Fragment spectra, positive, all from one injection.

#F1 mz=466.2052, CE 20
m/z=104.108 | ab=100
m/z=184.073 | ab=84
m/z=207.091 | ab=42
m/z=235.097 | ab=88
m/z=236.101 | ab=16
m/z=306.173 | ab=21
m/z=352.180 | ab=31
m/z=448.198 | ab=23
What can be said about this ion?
Precursor loses H2O to 448.198. Ranked ion formulas (unconfirmed): C21H33NNaO9+ (score 0.59, explains 100%). Top candidate: [M+Na]+ of C21H33NO9. Assuming C21H33NNaO9+: peaks explained: 448.198 C21H31NNaO8+, 352.180 C18H26NO6+, 306.173 C17H24NO4+, 184.073 C10H11NNaO+, 104.108 C5H14NO+. tR 451 s.

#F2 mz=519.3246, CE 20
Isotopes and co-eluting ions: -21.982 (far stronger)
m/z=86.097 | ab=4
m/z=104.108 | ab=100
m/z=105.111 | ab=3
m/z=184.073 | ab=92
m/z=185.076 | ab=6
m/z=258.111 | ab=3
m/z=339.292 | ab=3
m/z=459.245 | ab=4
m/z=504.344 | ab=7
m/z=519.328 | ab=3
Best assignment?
Tentatively the lipid LPC 18:3 (C26H48NO7P, [M+H]+). The selected precursor is its M+1 isotope peak. (p = 0.58). tR 457 s.

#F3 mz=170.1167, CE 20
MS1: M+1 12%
m/z=84.044 | ab=25 | annotation=C4H6NO+
m/z=84.082 | ab=23 | annotation=C5H10N+
m/z=130.049 | ab=21
m/z=170.118 | ab=100 | annotation=C9H16NO2+ precursor
Which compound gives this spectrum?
Tentative composition C9H16NO2+. (p = 0.56). tR 462 s.

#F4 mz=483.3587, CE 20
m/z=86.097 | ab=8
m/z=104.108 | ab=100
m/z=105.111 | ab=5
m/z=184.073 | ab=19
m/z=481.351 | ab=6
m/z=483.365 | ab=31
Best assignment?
Tentatively the lipid LPC O-16:0 (C24H52NO6P, [M+H]+). The selected precursor is its M+1 isotope peak. (p = 0.62). tR 462 s.

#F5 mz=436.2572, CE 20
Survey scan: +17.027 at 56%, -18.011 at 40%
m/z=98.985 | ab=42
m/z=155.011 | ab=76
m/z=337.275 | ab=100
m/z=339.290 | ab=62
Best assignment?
Tentatively the lipid LPA 18:2 (C21H39O7P, [M+H]+). The selected precursor is its M+1 isotope peak. (p = 0.65). tR 463 s.

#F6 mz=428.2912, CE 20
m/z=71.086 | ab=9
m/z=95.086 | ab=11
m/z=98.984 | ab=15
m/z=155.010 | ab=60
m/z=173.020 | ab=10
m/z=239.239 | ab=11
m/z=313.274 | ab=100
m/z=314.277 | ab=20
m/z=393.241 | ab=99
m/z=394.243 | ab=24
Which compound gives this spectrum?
By mass alone: 71.086 C5H11+. tR 463 s.

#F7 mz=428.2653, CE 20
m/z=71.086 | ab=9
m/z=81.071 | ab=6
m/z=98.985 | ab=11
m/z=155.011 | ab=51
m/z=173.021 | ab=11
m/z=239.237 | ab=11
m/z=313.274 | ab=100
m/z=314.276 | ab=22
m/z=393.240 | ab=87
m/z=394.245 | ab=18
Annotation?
By mass alone: 81.071 C6H9+, 71.086 C5H11+. tR 477 s.

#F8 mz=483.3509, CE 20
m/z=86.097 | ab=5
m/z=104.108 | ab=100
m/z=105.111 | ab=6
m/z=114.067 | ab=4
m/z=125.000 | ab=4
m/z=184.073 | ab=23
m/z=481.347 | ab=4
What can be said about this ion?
By mass alone: 104.108 C5H14NO+, 86.097 C5H12N+. Possible markers: 104.108 (choline). tR 479 s.

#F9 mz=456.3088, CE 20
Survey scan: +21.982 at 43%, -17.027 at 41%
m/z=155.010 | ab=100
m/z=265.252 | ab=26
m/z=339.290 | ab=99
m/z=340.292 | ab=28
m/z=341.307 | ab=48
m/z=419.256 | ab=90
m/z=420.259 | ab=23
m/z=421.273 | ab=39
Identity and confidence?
Likely the lipid LPA 18:0 (C21H43O7P, [M+NH4]+). tR 492 s.

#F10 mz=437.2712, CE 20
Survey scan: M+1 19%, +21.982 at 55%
m/z=155.010 | ab=100 | annotation=C3H8O5P+
m/z=337.275 | ab=64 | annotation=C21H37O3+
m/z=339.292 | ab=88 | annotation=C21H39O3+
Identity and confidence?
Ion C21H42O7P+, likely [M+H]+ of C21H41O7P; structure open. Class: Glycerophospholipids. (p = 0.85). tR 492 s.

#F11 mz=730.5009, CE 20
m/z=184.074 | ab=100 | annotation=C5H15NO4P+
m/z=496.341 | ab=47 | annotation=C24H51NO7P+
m/z=613.420 | ab=46 | annotation=C34H62O7P+
Best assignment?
Tentatively the lipid PS 33:1 (C39H74NO10P, [M+H-H2O]+). (p = 0.68). tR 492 s.

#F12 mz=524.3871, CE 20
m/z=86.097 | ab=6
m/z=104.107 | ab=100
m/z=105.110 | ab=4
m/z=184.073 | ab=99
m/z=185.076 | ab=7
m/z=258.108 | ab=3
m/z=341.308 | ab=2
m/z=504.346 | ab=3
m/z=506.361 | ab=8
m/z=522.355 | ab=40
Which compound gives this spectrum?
By mass alone: 104.107 C5H14NO+, 86.097 C5H12N+. Possible markers: 104.107 (choline). tR 499 s.

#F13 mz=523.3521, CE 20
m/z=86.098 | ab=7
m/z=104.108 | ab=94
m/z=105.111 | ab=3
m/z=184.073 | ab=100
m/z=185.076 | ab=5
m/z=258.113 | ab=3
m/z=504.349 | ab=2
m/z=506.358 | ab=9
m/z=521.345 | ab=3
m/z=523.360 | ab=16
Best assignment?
By mass alone: 104.108 C5H14NO+, 86.098 C5H12N+. Possible markers: 104.108 (choline). tR 502 s.

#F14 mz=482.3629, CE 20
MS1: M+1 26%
m/z=104.108 | ab=98 | annotation=C5H14NO+
m/z=184.073 | ab=11 | annotation=C5H15NO4P+
m/z=480.349 | ab=15
m/z=482.360 | ab=100 | annotation=C24H53NO6P+ precursor
Best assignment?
Ion C24H53NO6P+, likely [M+H]+ of C24H52NO6P; structure open. (p = 0.98). tR 507 s.

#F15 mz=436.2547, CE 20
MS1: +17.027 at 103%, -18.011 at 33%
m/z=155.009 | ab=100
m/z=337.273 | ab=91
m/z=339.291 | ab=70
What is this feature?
Tentatively the lipid LPA 18:2 (C21H39O7P, [M+H]+). The selected precursor is its M+1 isotope peak. (p = 0.52). tR 507 s.

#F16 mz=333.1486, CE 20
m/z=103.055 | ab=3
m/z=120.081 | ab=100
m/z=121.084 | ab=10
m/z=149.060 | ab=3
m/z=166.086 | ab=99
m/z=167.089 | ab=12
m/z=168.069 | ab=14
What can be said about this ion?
Not annotated. tR 532 s.

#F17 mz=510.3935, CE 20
m/z=104.107 | ab=100 | annotation=C5H14NO+
m/z=116.070 | ab=18 | annotation=C5H10NO2+
m/z=184.074 | ab=22 | annotation=C5H15NO4P+
m/z=508.378 | ab=55
m/z=510.390 | ab=49 | annotation=C26H57NO6P+ precursor
What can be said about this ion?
Ion C26H57NO6P+, likely [M+H]+ of C26H56NO6P; structure open. Class: Glycerophospholipids. (p = 0.95). tR 539 s.

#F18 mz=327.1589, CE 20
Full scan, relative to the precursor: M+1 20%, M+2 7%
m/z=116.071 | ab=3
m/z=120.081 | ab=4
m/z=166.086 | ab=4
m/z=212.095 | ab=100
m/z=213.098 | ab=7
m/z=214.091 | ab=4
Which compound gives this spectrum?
Ranked ion formulas (unconfirmed): C12H27N2O6S+ (score 0.27, explains 100%). tR 540 s.

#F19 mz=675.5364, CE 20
m/z=116.070 | ab=15 | annotation=C5H10NO2+
m/z=184.073 | ab=100 | annotation=C5H15NO4P+
m/z=675.546 | ab=52 | annotation=C37H76N2O6P+ precursor
What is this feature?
Tentatively the lipid SM 32:1;O2 (C37H75N2O6P, [M+H]+). (p = 0.68). tR 544 s.

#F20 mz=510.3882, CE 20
m/z=104.108 | ab=100 | annotation=C5H14NO+
m/z=105.112 | ab=14
m/z=116.071 | ab=34 | annotation=C5H10NO2+
m/z=184.073 | ab=48 | annotation=C5H15NO4P+
m/z=508.381 | ab=79
m/z=510.394 | ab=70 | annotation=C26H57NO6P+ precursor
Best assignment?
Ion C26H57NO6P+, likely [M+H]+ of C26H56NO6P; structure open. Class: Glycerophospholipids. (p = 0.95). tR 544 s.

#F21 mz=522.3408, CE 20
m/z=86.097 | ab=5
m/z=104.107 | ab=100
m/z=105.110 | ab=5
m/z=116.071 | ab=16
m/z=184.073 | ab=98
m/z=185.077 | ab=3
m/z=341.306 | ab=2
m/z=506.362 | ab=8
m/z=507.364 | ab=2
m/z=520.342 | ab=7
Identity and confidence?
By mass alone: 116.071 C5H10NO2+, 104.107 C5H14NO+, 86.097 C5H12N+. Possible markers: 104.107 (choline). Ranked ion formulas (unconfirmed): C29H48NO7+ (score 0.20, explains 73%). tR 550 s.

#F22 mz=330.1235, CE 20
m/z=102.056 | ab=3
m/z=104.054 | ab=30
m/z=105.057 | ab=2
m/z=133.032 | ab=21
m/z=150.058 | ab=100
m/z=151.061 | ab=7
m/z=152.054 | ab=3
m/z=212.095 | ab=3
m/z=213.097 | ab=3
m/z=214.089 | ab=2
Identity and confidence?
Precursor loses C6H12O6 to 150.058. tR 558 s.

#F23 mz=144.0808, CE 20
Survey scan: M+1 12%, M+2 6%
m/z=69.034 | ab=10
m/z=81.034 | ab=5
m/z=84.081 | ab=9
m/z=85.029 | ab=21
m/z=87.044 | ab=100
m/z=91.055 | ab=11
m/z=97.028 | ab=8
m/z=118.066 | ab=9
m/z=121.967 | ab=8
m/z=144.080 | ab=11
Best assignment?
Tentative composition C10H10N+. A better scan would help confirm this. Some main peaks are unassigned, so the spectrum may be mixed. tR 574 s.

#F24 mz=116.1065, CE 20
m/z=70.066 | ab=17 | annotation=C4H8N+
m/z=72.081 | ab=100 | annotation=C4H10N+
What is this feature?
Ion formula C6H14NO+; adduct and structure open. (p = 1.00) The spectrum may be mixed. tR 580 s.

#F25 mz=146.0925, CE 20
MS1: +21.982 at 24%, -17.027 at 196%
m/z=69.033 | ab=72 | annotation=C4H5O+
m/z=85.028 | ab=100 | annotation=C4H5O2+
m/z=97.028 | ab=74
What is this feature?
Ion C5H12N3O2+, likely [M+H]+ of C5H11N3O2; structure open. (p = 0.77). tR 595 s.

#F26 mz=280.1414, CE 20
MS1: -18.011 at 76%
m/z=72.081 | ab=38 | annotation=C4H10N+
m/z=216.123 | ab=33 | annotation=C11H14N5+
m/z=262.129 | ab=100 | annotation=C12H16N5O2+
Which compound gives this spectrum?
[M+H]+ of C12H17N5O3; a weak lead is N6-Ethyl-deoxyadenosine, CCNc1ncnc2c1ncn2C1CC(O)C(CO)O1 or something close to it. This spectrum alone may not be enough to confirm it. (p = 0.54). tR 599 s.
Possible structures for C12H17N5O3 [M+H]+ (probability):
N6-Ethyl-deoxyadenosine, CCNc1ncnc2c1ncn2C1CC(O)C(CO)O1 (0.42)
CN(C)c1ncnc2c1ncn2C1CC(O)C(CO)O1 (0.05)
not listed (0.53)

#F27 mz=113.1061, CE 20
m/z=70.065 | ab=60 | annotation=C4H8N+
m/z=95.061 | ab=24
m/z=113.107 | ab=100 | annotation=C6H13N2+ precursor
What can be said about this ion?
Ion formula C6H13N2+; adduct and structure open. (p = 0.99). tR 600 s.

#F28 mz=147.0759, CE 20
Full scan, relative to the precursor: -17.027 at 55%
m/z=84.045 | ab=100 | annotation=C4H6NO+
m/z=130.050 | ab=29 | annotation=C5H8NO3+
Identity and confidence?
Ion C5H11N2O3+, likely [M+H]+ of C5H10N2O3; structure open. (p = 0.86). tR 606 s.
Possible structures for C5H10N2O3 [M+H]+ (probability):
Glutamine, NC(=O)CCC(N)C(=O)O (0.44)
not listed (0.56)

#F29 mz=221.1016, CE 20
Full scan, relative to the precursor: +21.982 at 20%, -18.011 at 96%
m/z=85.029 | ab=53 | annotation=C4H5O2+
m/z=93.069 | ab=41 | annotation=C7H9+
m/z=97.066 | ab=33 | annotation=C6H9O+
m/z=121.065 | ab=35 | annotation=C8H9O+
m/z=139.076 | ab=100 | annotation=C8H11O2+
Best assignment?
Ion C9H17O6+, likely [M+H]+ of C9H16O6; structure open. (p = 0.78). tR 625 s.

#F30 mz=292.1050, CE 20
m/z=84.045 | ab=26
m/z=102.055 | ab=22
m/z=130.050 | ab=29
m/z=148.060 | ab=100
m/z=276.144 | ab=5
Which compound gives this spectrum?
Precursor loses C6H10O5 to 130.050. By mass alone: 102.055 C4H8NO2+. Ranked ion formulas (unconfirmed): C11H18NO8+ (score 0.15, explains 85%). tR 634 s.

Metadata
Organism: Homo sapiens
Mass spectrometer: Bruker Impact II QqTOF
Study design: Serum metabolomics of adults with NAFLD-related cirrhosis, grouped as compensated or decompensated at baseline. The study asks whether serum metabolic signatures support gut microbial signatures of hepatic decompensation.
Run details: material: serum; method: HILIC; SeQuant ZIC-pHILIC Column; Bruker Impact II QqTOF; clinical group: compensated NAFLD-related cirrhosis; chromatography: HILIC; SeQuant ZIC-pHILIC Column
Project: Cirrhosis-related metabolomics study
